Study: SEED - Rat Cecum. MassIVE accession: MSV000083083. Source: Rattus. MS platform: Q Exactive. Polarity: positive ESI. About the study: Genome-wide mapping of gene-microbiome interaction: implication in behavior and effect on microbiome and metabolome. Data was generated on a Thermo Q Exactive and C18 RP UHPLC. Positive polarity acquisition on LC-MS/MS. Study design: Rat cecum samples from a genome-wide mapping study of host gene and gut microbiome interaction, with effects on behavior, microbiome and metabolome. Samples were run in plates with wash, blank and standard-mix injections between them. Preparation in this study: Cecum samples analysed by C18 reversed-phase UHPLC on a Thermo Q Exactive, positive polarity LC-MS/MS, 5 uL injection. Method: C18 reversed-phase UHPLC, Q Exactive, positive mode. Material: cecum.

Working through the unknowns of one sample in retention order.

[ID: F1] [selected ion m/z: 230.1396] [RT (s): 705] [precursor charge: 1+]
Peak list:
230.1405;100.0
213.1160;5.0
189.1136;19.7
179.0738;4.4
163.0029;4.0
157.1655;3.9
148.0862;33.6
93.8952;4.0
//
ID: The ion is C12H16N5+. This scan alone may not settle the call.
Fragment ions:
- m/z 148.0862 C8H10N3+
- m/z 189.1136 C10H13N4+
- m/z 230.1405 precursor

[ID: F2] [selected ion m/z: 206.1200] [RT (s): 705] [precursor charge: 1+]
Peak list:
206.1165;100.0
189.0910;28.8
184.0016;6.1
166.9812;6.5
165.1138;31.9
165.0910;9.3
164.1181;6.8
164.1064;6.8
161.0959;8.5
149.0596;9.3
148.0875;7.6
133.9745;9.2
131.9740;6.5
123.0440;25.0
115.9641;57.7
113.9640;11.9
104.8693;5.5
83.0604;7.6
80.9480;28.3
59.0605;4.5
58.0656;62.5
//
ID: Ion formula probably C12H16NO2+.
Fragment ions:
- m/z 58.0656 C3H8N+
- m/z 123.0440 C7H7O2+
- m/z 148.0875 C10H12O+•
- m/z 149.0596 C9H9O2+
- m/z 161.0959 C11H13O+
- m/z 164.1064 C10H14NO+
- m/z 165.0910 C10H13O2+
- m/z 165.1138 C10H15NO+•
- m/z 189.0910 C12H13O2+
- m/z 206.1165 precursor

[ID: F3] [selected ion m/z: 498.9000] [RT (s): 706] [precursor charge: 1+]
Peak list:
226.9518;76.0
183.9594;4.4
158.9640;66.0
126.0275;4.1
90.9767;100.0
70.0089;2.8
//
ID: Probably not a sample metabolite as such: salt cluster ion, C7H3O10F6Na6+.
